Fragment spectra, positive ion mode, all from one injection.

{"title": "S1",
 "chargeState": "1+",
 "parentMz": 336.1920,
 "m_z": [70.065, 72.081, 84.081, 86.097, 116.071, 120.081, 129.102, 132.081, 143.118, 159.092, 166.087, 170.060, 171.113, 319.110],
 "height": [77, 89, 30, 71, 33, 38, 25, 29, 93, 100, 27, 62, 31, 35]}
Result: Tentatively Leu-Phe-Gly, CC(C)CC(N)C(=O)NC(Cc1ccccc1)C(=O)NCC(=O)O or a related isomer (C17H25N3O4, [M+H]+). This scan alone may not settle the call. Confidence 0.51. RT 1.9 min.
Peaks:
  m/z 70.065 C4H8N+
  m/z 72.081 C4H10N+
  m/z 84.081 C5H10N+
  m/z 86.097 C5H12N+
  m/z 116.071 C5H10NO2+
  m/z 120.081 C8H10N+
  m/z 129.102 C6H13N2O+
  m/z 132.081 C9H10N+
  m/z 143.118 C7H15N2O+ (loss of C10H11NO3)
  m/z 159.092 C10H11N2+ (loss of C7H15NO4)
  m/z 166.087 C9H12NO2+ (loss of C8H14N2O2)
  m/z 170.060 C11H8NO+ (loss of C6H18N2O3)
  m/z 171.113 C8H15N2O2+ (loss of C9H11NO2)
Possible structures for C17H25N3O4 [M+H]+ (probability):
  Leu-Phe-Gly, CC(C)CC(N)C(=O)NC(Cc1ccccc1)C(=O)NCC(=O)O, p=31%
  Ile-Phe-Gly, CCC(C)C(N)C(=O)NC(Cc1ccccc1)C(=O)NCC(=O)O, p=5%
  not listed, p=64%

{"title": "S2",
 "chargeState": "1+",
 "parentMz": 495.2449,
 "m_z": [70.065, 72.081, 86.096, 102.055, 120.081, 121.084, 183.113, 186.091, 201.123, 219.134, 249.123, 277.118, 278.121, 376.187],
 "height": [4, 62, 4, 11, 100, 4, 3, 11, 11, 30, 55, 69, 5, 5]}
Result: C23H35N4O8+; most likely C23H34N4O8 as [M+H]+. No structure assigned. Confidence 0.70. RT 1.8 min.
Peaks:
  m/z 72.081 C4H10N+
  m/z 86.096 C5H12N+
  m/z 102.055 C4H8NO2+
  m/z 120.081 C8H10N+
  m/z 186.091 C12H12NO+
  m/z 201.123 C9H17N2O3+
  m/z 219.134 C9H19N2O4+
  m/z 249.123 C13H17N2O3+
  m/z 277.118 C14H17N2O4+
  m/z 376.187 C19H26N3O5+ (loss of C4H9NO3)

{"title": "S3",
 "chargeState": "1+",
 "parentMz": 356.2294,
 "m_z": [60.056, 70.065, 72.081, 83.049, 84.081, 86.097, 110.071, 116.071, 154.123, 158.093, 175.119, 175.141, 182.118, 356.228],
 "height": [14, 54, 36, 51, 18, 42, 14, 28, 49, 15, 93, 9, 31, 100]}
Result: Best ion formula, uncertain: C15H34NO8+. This scan alone may not settle the call. Confidence 0.71. RT 1.8 min.
Peaks:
  m/z 83.049 C5H7O+
  m/z 154.123 C9H16NO+
  m/z 182.118 C10H16NO2+ (loss of C5H18O6)
  m/z 356.228 C15H34NO8+ (precursor)

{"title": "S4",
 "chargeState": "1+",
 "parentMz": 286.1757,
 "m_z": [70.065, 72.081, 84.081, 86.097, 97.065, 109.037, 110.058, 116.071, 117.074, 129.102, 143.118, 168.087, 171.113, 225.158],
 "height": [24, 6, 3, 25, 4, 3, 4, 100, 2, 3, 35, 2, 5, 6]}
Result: Tentatively Ala-Val-Pro, CC(N)C(=O)NC(C(=O)N1CCCC1C(=O)O)C(C)C or a related isomer (C13H23N3O4, [M+H]+). Confidence 0.52. RT 1.6 min.
Peaks:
  m/z 70.065 C4H8N+
  m/z 72.081 C4H10N+
  m/z 86.097 C5H12N+
  m/z 116.071 C5H10NO2+ (loss of C8H14N2O2)
  m/z 143.118 C7H15N2O+ (loss of C6H9NO3)
  m/z 171.113 C8H15N2O2+ (loss of C5H9NO2)
Possible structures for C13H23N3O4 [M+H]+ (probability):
  Ala-Val-Pro, CC(N)C(=O)NC(C(=O)N1CCCC1C(=O)O)C(C)C, p=50%
  Val-Ala-Pro, CC(NC(=O)C(N)C(C)C)C(=O)N1CCCC1C(=O)O, p=4%
  CC(C)CC(N)C(=O)NCC(=O)N1CCCC1C(=O)O, p=4%
  not listed, p=42%

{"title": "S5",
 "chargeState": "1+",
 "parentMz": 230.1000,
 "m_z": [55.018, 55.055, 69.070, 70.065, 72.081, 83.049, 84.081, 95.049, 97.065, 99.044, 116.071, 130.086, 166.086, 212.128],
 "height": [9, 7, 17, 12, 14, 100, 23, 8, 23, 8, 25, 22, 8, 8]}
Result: Fragments with one fitting formula: 130.086 C6H12NO2+, 116.071 C5H10NO2+, 84.081 C5H10N+, 72.081 C4H10N+, 70.065 C4H8N+, 69.070 C5H9+, 55.055 C4H7+. Often a marker: 84.081 (lysine or pipecolate immonium); isomers are possible. Candidate ion formulas, none certain: C8H17NNaO5+, score 0.19. RT 1.8 min.

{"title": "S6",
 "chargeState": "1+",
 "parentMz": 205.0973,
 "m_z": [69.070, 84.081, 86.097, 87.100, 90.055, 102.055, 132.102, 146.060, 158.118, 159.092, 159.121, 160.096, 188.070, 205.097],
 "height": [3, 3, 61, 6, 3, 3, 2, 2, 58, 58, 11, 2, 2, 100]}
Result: C11H13N2O2+; most likely C11H12N2O2 as [M+H]+. No structure assigned. RT 1.8 min.

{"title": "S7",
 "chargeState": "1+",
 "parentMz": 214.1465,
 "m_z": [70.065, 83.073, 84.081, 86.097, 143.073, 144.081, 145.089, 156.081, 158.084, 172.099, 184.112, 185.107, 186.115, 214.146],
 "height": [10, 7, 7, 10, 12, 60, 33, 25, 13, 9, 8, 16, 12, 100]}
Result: Neutral losses: C2H4 to 186.115, C3H6 to 172.099, C4H8 to 158.084. Fragments with one fitting formula: 156.081 C11H10N+, 144.081 C10H10N+. RT 1.8 min.

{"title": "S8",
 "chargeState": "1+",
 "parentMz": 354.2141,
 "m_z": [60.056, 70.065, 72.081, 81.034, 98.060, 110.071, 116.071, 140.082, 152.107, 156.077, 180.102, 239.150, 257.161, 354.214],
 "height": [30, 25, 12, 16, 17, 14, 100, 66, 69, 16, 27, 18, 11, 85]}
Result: Fragments with one fitting formula: 152.107 C9H14NO+, 140.082 C6H10N3O+, 116.071 C5H10NO2+, 98.060 C5H8NO+, 81.034 C5H5O+, 72.081 C4H10N+, 70.065 C4H8N+. Often a marker: 70.065 (proline immonium); isomers are possible. Candidate ion formulas, none certain: C16H28N5O4+, score 0.10. RT 1.7 min.

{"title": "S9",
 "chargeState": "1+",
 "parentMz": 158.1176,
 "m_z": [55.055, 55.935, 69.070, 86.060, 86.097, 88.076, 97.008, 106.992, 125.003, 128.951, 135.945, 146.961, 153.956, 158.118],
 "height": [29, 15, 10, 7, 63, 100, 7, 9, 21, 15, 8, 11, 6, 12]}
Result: Best ion formula, uncertain: C8H16NO2+. This scan alone may not settle the call. Confidence 0.88. RT 1.8 min.
Peaks:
  m/z 55.055 C4H7+ (loss of C4H9NO2)
  m/z 69.070 C5H9+ (loss of C3H7NO2)
  m/z 86.060 C4H8NO+ (loss of C4H8O)
  m/z 86.097 C5H12N+ (loss of C3H4O2)
  m/z 88.076 C4H10NO+ (loss of C4H6O)
  m/z 158.118 C8H16NO2+ (precursor)

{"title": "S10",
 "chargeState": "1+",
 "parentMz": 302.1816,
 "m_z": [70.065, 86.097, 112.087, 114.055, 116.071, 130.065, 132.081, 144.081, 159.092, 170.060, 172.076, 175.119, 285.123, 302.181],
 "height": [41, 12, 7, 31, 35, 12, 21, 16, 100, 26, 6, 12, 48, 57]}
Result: Fragments with one fitting formula: 112.087 C5H10N3+, 86.097 C5H12N+, 70.065 C4H8N+. Often a marker: 70.065 (proline immonium); isomers are possible. RT 1.8 min.

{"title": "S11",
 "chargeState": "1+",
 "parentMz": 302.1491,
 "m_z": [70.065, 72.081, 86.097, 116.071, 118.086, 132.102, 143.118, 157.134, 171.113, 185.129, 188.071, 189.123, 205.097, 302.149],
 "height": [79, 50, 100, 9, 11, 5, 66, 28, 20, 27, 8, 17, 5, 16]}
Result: [M+H]+ of C16H19N3O3; probably prolyltryptophan, O=C(O)C(Cc1c[nH]c2ccccc12)NC(=O)C1CCCN1 or a near isomer. Confidence 0.73. RT 1.7 min.
Peaks:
  m/z 70.065 C4H8N+
  m/z 72.081 C4H10N+
  m/z 86.097 C5H12N+
  m/z 116.071 C5H10NO2+ (loss of C11H10N2O)
  m/z 118.086 C5H12NO2+ (loss of C11H8N2O)
  m/z 132.102 C6H14NO2+ (loss of C10H6N2O)
  m/z 143.118 C7H15N2O+ (loss of C9H5NO2)
  m/z 171.113 C8H15N2O2+ (loss of C8H5NO)
  m/z 188.071 C11H10NO2+ (loss of C5H10N2O)
  m/z 205.097 C11H13N2O2+ (loss of C5H7NO)
  m/z 302.149 C16H20N3O3+ (precursor)
Possible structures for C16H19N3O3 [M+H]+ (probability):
  prolyltryptophan, O=C(O)C(Cc1c[nH]c2ccccc12)NC(=O)C1CCCN1, p=73%
  not listed, p=27%

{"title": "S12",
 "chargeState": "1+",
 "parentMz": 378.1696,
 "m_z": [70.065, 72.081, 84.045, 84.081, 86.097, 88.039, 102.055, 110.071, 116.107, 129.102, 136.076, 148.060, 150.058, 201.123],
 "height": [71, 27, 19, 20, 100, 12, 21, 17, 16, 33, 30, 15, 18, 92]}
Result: C15H28N3O6S+; most likely C15H27N3O6S as [M+H]+. No structure assigned. Confidence 0.95. RT 1.7 min.
Peaks:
  m/z 70.065 C4H8N+
  m/z 72.081 C4H10N+
  m/z 84.045 C4H6NO+
  m/z 84.081 C5H10N+
  m/z 86.097 C5H12N+
  m/z 88.039 C3H6NO2+
  m/z 102.055 C4H8NO2+
  m/z 110.071 C5H8N3+
  m/z 116.107 C6H14NO+
  m/z 129.102 C6H13N2O+
  m/z 136.076 C8H10NO+
  m/z 148.060 C5H10NO4+
  m/z 150.058 C5H12NO2S+
  m/z 201.123 C9H17N2O3+ (loss of C6H11NO3S)
Possible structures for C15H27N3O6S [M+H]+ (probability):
  Ile-Asp-Met, CCC(C)C(N)C(=O)NC(CC(=O)O)C(=O)NC(CCSC)C(=O)O, p=7%
  Leu-Asp-Met, CSCCC(NC(=O)C(CC(=O)O)NC(=O)C(N)CC(C)C)C(=O)O, p=4%
  not listed, p=89%

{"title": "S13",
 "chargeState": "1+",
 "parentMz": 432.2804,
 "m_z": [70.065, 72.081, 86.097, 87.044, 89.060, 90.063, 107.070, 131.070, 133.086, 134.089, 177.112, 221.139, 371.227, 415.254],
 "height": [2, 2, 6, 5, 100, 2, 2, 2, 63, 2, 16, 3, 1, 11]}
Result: [M+NH4]+ of C18H38O10, probably Nonaethylene glycol, OCCOCCOCCOCCOCCOCCOCCOCCOCCO. Confidence 0.88. RT 1.9 min.
Peaks:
  m/z 87.044 C4H7O2+
  m/z 89.060 C4H9O2+ (*CCOCCO)
  m/z 133.086 C6H13O3+ (*CCOCCOCCO)
  m/z 177.112 C8H17O4+ (*CCOCCOCCOCCO)
  m/z 415.254 C18H39O10+ (loss of NH3)
Possible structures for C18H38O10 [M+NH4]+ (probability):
  Nonaethylene glycol, OCCOCCOCCOCCOCCOCCOCCOCCOCCO, p=88%
  not listed, p=12%

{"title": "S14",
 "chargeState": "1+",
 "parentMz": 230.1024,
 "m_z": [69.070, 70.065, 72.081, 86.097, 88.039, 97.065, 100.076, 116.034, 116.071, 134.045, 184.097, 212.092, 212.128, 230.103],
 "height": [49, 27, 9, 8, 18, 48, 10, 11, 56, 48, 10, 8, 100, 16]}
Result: C10H16NO5+; most likely C10H15NO5 as [M+H]+. No structure assigned. Confidence 0.94. RT 1.6 min.
Peaks:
  m/z 69.070 C5H9+ (loss of C5H7NO5)
  m/z 70.065 C4H8N+ (loss of C6H8O5)
  m/z 72.081 C4H10N+ (loss of C6H6O5)
  m/z 86.097 C5H12N+ (loss of C5H4O5)
  m/z 88.039 C3H6NO2+ (loss of C7H10O3)
  m/z 97.065 C6H9O+ (loss of C4H7NO4)
  m/z 100.076 C5H10NO+ (loss of C5H6O4)
  m/z 116.034 C4H6NO3+ (loss of C6H10O2)
  m/z 116.071 C5H10NO2+ (loss of C5H6O3)
  m/z 134.045 C4H8NO4+ (loss of C6H8O)
  m/z 184.097 C9H14NO3+ (loss of CH2O2)
  m/z 212.092 C10H14NO4+ (loss of H2O)
  m/z 230.103 C10H16NO5+ (precursor)
Possible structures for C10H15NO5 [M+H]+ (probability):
  CCCC=CC(=O)NC(CC(=O)O)C(=O)O (in silico), p=20%
  not listed, p=80%

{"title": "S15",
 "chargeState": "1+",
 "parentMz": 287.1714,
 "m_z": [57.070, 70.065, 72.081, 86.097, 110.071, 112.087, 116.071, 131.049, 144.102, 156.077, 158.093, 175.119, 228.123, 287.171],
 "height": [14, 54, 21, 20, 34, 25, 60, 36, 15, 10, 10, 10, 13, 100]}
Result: C12H23N4O4+; most likely C12H22N4O4 as [M+H]+. No structure assigned. Confidence 0.89. RT 1.8 min.
Peaks:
  m/z 57.070 C4H9+
  m/z 70.065 C4H8N+
  m/z 72.081 C4H10N+
  m/z 86.097 C5H12N+
  m/z 110.071 C5H8N3+ (loss of C7H15NO4)
  m/z 112.087 C5H10N3+ (loss of C7H13NO4)
  m/z 116.071 C5H10NO2+ (loss of C7H13N3O2)
  m/z 131.049 C9H7O+ (loss of C3H16N4O3)
  m/z 144.102 C7H14NO2+ (loss of C5H9N3O2)
  m/z 156.077 C6H10N3O2+ (loss of C6H13NO2)
  m/z 158.093 C6H12N3O2+ (loss of C6H11NO2)
  m/z 175.119 C6H15N4O2+ (loss of C6H8O2)
  m/z 228.123 C11H18NO4+ (loss of CH5N3)
  m/z 287.171 C12H23N4O4+ (precursor)

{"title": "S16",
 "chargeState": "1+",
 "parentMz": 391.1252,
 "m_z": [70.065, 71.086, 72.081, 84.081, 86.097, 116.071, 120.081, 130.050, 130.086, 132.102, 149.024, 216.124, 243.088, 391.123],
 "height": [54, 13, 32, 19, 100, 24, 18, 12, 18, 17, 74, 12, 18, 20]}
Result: Tentatively Cc1cc2nc3c(=O)[nH]c(=O)nc-3n(CC(O)C(O)C(O)C(=O)O)c2cc1C or a related isomer (C17H18N4O7, [M+H]+). Confidence 0.52. RT 1.9 min.
Peaks:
  m/z 70.065 C4H8N+
  m/z 71.086 C5H11+
  m/z 72.081 C4H10N+
  m/z 84.081 C5H10N+
  m/z 86.097 C5H12N+
  m/z 116.071 C5H10NO2+
  m/z 120.081 C8H10N+
  m/z 130.050 C5H8NO3+
  m/z 130.086 C6H12NO2+
  m/z 149.024 C8H5O3+
  m/z 391.123 C17H19N4O7+ (precursor)
Possible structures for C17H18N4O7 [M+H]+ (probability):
  Cc1cc2nc3c(=O)[nH]c(=O)nc-3n(CC(O)C(O)C(O)C(=O)O)c2cc1C, p=39%
  not listed, p=61%

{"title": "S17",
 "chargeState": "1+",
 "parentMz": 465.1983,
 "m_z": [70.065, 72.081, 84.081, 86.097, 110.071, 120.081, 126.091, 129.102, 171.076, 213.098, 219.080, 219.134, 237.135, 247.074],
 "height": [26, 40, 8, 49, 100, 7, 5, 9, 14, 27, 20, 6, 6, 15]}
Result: C18H33N4O8S+; most likely C18H32N4O8S as [M+H]+. No structure assigned. This scan alone may not settle the call. Confidence 0.82. RT 1.6 min.
Peaks:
  m/z 70.065 C4H8N+
  m/z 72.081 C4H10N+
  m/z 84.081 C5H10N+
  m/z 86.097 C5H12N+
  m/z 110.071 C5H8N3+
  m/z 120.081 C8H10N+
  m/z 126.091 C7H12NO+
  m/z 129.102 C6H13N2O+
  m/z 171.076 C7H11N2O3+
  m/z 213.098 C8H13N4O3+
  m/z 219.134 C9H19N2O4+
  m/z 237.135 C11H17N4O2+
Possible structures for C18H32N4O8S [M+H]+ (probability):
  CSCCC(NC(=O)C(N)CC(=O)O)C(=O)NC(C(=O)NC(C(=O)O)C(C)O)C(C)C (in silico), p=12%
  not listed, p=88%

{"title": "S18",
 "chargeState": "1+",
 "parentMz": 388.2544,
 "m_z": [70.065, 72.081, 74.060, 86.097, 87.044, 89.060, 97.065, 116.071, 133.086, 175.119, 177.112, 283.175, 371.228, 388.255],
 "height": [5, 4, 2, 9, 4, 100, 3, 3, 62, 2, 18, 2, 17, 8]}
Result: [M+NH4]+ of C16H34O9, probably Octaethylene glycol, OCCOCCOCCOCCOCCOCCOCCOCCO. Confidence 0.89. RT 1.8 min.
Peaks:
  m/z 87.044 C4H7O2+
  m/z 89.060 C4H9O2+ (*CCOCCO)
  m/z 133.086 C6H13O3+ (*CCOCCOCCO)
  m/z 177.112 C8H17O4+ (*CCOCCOCCOCCO)
  m/z 371.228 C16H35O9+ (loss of NH3)
  m/z 388.255 C16H38NO9+ (precursor)
Possible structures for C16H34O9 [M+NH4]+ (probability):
  Octaethylene glycol, OCCOCCOCCOCCOCCOCCOCCOCCO, p=89%
  not listed, p=11%

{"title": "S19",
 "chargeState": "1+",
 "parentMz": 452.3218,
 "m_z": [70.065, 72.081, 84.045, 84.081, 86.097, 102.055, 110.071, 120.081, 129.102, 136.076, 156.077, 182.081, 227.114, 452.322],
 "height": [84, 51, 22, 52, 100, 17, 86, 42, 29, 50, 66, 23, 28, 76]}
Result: Fragments with one fitting formula: 136.076 C8H10NO+, 120.081 C8H10N+, 102.055 C4H8NO2+, 86.097 C5H12N+, 84.081 C5H10N+, 84.045 C4H6NO+, 72.081 C4H10N+, 70.065 C4H8N+. Often a marker: 136.076 (tyrosine immonium), 120.081 (phenylalanine immonium), 86.097 (leucine or isoleucine immonium); isomers are possible. RT 1.9 min.

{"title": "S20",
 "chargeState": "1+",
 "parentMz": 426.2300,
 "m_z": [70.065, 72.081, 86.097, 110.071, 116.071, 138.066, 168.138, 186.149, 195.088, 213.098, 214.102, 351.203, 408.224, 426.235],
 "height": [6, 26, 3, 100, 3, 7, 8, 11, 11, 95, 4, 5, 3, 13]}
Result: Best ion formula, uncertain: C16H37NNaO10+. This ion alone may not settle the call. Confidence 0.63. RT 1.6 min.
Peaks:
  m/z 70.065 C4H8N+
  m/z 72.081 C4H10N+
  m/z 168.138 C10H18NO+
  m/z 186.149 C10H20NO2+
  m/z 213.098 C10H15NO4+•
  m/z 351.203 C16H31O8+ (loss of H6NNaO2)
  m/z 426.235 C16H37NNaO10+ (precursor)

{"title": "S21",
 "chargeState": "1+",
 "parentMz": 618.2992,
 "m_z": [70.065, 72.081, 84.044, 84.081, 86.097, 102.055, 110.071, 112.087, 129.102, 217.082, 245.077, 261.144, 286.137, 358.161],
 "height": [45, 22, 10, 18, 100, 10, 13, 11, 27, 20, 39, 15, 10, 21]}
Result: Fragments with one fitting formula: 129.102 C6H13N2O+, 102.055 C4H8NO2+, 86.097 C5H12N+, 84.081 C5H10N+, 84.044 C4H6NO+, 72.081 C4H10N+, 70.065 C4H8N+. Often a marker: 86.097 (leucine or isoleucine immonium), 84.081 (lysine or pipecolate immonium), 70.065 (proline immonium); isomers are possible. RT 1.8 min.

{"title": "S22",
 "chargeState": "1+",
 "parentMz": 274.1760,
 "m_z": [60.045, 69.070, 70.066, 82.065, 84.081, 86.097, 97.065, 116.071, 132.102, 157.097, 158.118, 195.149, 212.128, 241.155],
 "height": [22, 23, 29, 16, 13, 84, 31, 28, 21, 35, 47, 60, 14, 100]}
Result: Best ion formula, uncertain: C12H24N3O4+. Confidence 0.57. RT 1.8 min.
Peaks:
  m/z 60.045 C2H6NO+
  m/z 69.070 C5H9+
  m/z 70.066 C4H8N+
  m/z 82.065 C5H8N+ (loss of C7H16N2O4)
  m/z 84.081 C5H10N+ (loss of C7H14N2O4)
  m/z 86.097 C5H12N+ (loss of C7H12N2O4)
  m/z 97.065 C6H9O+ (loss of C6H15N3O3)
  m/z 116.071 C5H10NO2+ (loss of C7H14N2O2)
  m/z 132.102 C6H14NO2+ (loss of C6H10N2O2)
  m/z 157.097 C7H13N2O2+ (loss of C5H11NO2)
  m/z 158.118 C8H16NO2+ (loss of C4H8N2O2)
  m/z 195.149 C11H19N2O+ (loss of CH5NO3)
  m/z 212.128 C11H18NO3+ (loss of CH6N2O)

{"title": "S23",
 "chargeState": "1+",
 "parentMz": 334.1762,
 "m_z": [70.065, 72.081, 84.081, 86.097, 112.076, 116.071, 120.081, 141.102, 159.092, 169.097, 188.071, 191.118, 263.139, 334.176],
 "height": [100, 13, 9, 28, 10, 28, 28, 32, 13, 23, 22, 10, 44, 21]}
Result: Tentatively Ala-Phe-Pro, CC(N)C(=O)NC(Cc1ccccc1)C(=O)N1CCCC1C(=O)O or a related isomer (C17H23N3O4, [M+H]+). Confidence 0.52. RT 1.7 min.
Peaks:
  m/z 70.065 C4H8N+
  m/z 72.081 C4H10N+
  m/z 84.081 C5H10N+
  m/z 86.097 C5H12N+
  m/z 112.076 C6H10NO+
  m/z 116.071 C5H10NO2+
  m/z 120.081 C8H10N+
  m/z 141.102 C7H13N2O+ (loss of C10H11NO3)
  m/z 159.092 C10H11N2+ (loss of C7H13NO4)
  m/z 169.097 C8H13N2O2+ (loss of C9H11NO2)
  m/z 188.071 C11H10NO2+ (loss of C6H14N2O2)
  m/z 191.118 C11H15N2O+ (loss of C6H9NO3)
  m/z 263.139 C14H19N2O3+ (loss of C3H5NO)
  m/z 334.176 C17H24N3O4+ (precursor)
Possible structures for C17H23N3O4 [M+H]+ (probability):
  Ala-Phe-Pro, CC(N)C(=O)NC(Cc1ccccc1)C(=O)N1CCCC1C(=O)O, p=25%
  Ala-Pro-Phe, CC(N)C(=O)N1CCCC1C(=O)NC(Cc1ccccc1)C(=O)O, p=22%
  not listed, p=53%

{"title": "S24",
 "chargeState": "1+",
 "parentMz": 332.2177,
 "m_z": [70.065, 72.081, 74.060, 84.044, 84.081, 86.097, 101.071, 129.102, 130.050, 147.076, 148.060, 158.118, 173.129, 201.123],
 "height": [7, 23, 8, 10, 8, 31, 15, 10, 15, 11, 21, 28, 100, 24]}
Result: C15H30N3O5+; most likely C15H29N3O5 as [M+H]+. No structure assigned. Confidence 0.91. RT 1.6 min.
Peaks:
  m/z 70.065 C4H8N+
  m/z 72.081 C4H10N+
  m/z 74.060 C3H8NO+
  m/z 84.044 C4H6NO+
  m/z 84.081 C5H10N+
  m/z 86.097 C5H12N+
  m/z 101.071 C4H9N2O+
  m/z 129.102 C6H13N2O+
  m/z 130.050 C5H8NO3+
  m/z 147.076 C5H11N2O3+ (loss of C10H19NO2)
  m/z 148.060 C5H10NO4+ (loss of C10H20N2O)
  m/z 158.118 C8H16NO2+ (loss of C7H14N2O3)
  m/z 173.129 C8H17N2O2+ (loss of C7H13NO3)
  m/z 201.123 C9H17N2O3+ (loss of C6H13NO2)
Possible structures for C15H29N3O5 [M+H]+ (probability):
  Thr-Val-Leu, CC(C)CC(NC(=O)C(NC(=O)C(N)C(C)O)C(C)C)C(=O)O, p=21%
  Thr-Val-Ile, CCC(C)C(NC(=O)C(NC(=O)C(N)C(C)O)C(C)C)C(=O)O, p=9%
  not listed, p=70%

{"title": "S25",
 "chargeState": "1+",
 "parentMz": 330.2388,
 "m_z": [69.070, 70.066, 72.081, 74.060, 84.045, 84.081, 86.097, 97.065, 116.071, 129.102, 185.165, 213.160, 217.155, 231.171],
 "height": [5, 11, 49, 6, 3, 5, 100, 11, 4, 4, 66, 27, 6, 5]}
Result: C16H32N3O4+; most likely C16H31N3O4 as [M+H]+. No structure assigned. Confidence 0.99. RT 1.8 min.
Peaks:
  m/z 69.070 C5H9+
  m/z 70.066 C4H8N+
  m/z 72.081 C4H10N+
  m/z 74.060 C3H8NO+
  m/z 84.081 C5H10N+
  m/z 86.097 C5H12N+
  m/z 97.065 C6H9O+
  m/z 129.102 C6H13N2O+
  m/z 185.165 C10H21N2O+ (loss of C6H11NO3)
  m/z 213.160 C11H21N2O2+ (loss of C5H11NO2)
  m/z 217.155 C10H21N2O3+ (loss of C6H11NO)
  m/z 231.171 C11H23N2O3+ (loss of C5H9NO)
Possible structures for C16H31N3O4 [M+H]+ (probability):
  Leu-Val-Val, CC(C)CC(N)C(=O)NC(C(=O)NC(C(=O)O)C(C)C)C(C)C, p=11%
  Ile-Val-Val, CCC(C)C(N)C(=O)NC(C(=O)NC(C(=O)O)C(C)C)C(C)C, p=5%
  Val-Ile-Val, CCC(C)C(NC(=O)C(N)C(C)C)C(=O)NC(C(=O)O)C(C)C, p=5%
  Val-Leu-Val, CC(C)CC(NC(=O)C(N)C(C)C)C(=O)NC(C(=O)O)C(C)C, p=3%
  not listed, p=76%

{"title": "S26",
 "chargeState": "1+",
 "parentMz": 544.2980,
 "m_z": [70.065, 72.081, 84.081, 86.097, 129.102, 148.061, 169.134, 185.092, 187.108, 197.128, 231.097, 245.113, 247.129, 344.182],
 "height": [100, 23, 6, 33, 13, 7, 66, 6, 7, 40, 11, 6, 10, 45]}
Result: C24H42N5O9+; most likely C24H41N5O9 as [M+H]+. No structure assigned. Confidence 0.76. RT 1.6 min.
Peaks:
  m/z 70.065 C4H8N+
  m/z 72.081 C4H10N+
  m/z 84.081 C5H10N+
  m/z 86.097 C5H12N+
  m/z 129.102 C6H13N2O+
  m/z 169.134 C9H17N2O+
  m/z 185.092 C8H13N2O3+
  m/z 187.108 C8H15N2O3+
  m/z 197.128 C10H17N2O2+
  m/z 231.097 C9H15N2O5+
  m/z 245.113 C10H17N2O5+
  m/z 247.129 C10H19N2O5+
  m/z 344.182 C15H26N3O6+

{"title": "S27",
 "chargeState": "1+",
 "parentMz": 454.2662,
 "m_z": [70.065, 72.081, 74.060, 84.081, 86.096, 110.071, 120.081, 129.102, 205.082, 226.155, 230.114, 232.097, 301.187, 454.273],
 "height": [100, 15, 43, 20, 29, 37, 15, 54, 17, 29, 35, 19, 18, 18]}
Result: Best ion formula, uncertain: C21H36N5O6+. Confidence 0.72. RT 1.7 min.
Peaks:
  m/z 70.065 C4H8N+
  m/z 72.081 C4H10N+
  m/z 74.060 C3H8NO+
  m/z 84.081 C5H10N+
  m/z 86.096 C5H12N+
  m/z 110.071 C5H8N3+
  m/z 120.081 C8H10N+
  m/z 129.102 C6H13N2O+
  m/z 205.082 C7H13N2O5+
  m/z 226.155 C11H20N3O2+
  m/z 230.114 C9H16N3O4+
  m/z 232.097 C13H14NO3+
  m/z 301.187 C13H25N4O4+ (loss of C8H11NO2)

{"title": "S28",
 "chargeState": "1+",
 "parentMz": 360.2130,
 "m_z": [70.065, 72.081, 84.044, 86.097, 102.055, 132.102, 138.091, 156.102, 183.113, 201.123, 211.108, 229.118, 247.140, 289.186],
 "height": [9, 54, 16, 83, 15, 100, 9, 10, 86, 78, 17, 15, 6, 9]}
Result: Tentatively Glu-Val-Leu, CC(C)CC(NC(=O)C(NC(=O)C(N)CCC(=O)O)C(C)C)C(=O)O or a related isomer (C16H29N3O6, [M+H]+). Confidence 0.52. RT 1.6 min.
Peaks:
  m/z 70.065 C4H8N+
  m/z 72.081 C4H10N+
  m/z 84.044 C4H6NO+
  m/z 86.097 C5H12N+
  m/z 102.055 C4H8NO2+
  m/z 132.102 C6H14NO2+
  m/z 138.091 C8H12NO+
  m/z 156.102 C8H14NO2+
  m/z 183.113 C9H15N2O2+ (loss of C7H15NO4)
  m/z 201.123 C9H17N2O3+ (loss of C7H13NO3)
  m/z 211.108 C10H15N2O3+ (loss of C6H15NO3)
  m/z 229.118 C10H17N2O4+ (loss of C6H13NO2)
Possible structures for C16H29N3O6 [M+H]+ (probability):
  Glu-Val-Leu, CC(C)CC(NC(=O)C(NC(=O)C(N)CCC(=O)O)C(C)C)C(=O)O, p=36%
  Glu-Val-Ile, CCC(C)C(NC(=O)C(NC(=O)C(N)CCC(=O)O)C(C)C)C(=O)O, p=5%
  not listed, p=59%

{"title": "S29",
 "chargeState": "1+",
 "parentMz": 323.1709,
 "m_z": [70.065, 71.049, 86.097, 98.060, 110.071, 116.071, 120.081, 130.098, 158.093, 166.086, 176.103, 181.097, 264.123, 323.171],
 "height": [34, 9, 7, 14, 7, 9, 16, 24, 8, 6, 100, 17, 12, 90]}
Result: C15H23N4O4+; most likely C15H22N4O4 as [M+H]+. No structure assigned. This scan alone may not settle the call. Confidence 0.79. RT 1.6 min.
Peaks:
  m/z 70.065 C4H8N+
  m/z 71.049 C4H7O+
  m/z 86.097 C5H12N+
  m/z 98.060 C5H8NO+
  m/z 110.071 C5H8N3+
  m/z 116.071 C5H10NO2+
  m/z 120.081 C8H10N+
  m/z 130.098 C5H12N3O+ (loss of C10H11NO3)
  m/z 158.093 C6H12N3O2+ (loss of C9H11NO2)
  m/z 166.086 C9H12NO2+ (loss of C6H11N3O2)
  m/z 176.103 C6H14N3O3+ (loss of C9H9NO)
  m/z 181.097 C9H13N2O2+ (loss of C6H10N2O2)
  m/z 264.123 C14H18NO4+ (loss of CH5N3)
  m/z 323.171 C15H23N4O4+ (precursor)

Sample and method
Source given for the study: environmental samples
MS platform: Q Exactive
Preparation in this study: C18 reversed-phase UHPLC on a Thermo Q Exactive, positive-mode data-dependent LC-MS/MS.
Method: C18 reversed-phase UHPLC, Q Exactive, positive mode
Title: EMP 500 Metabolomics
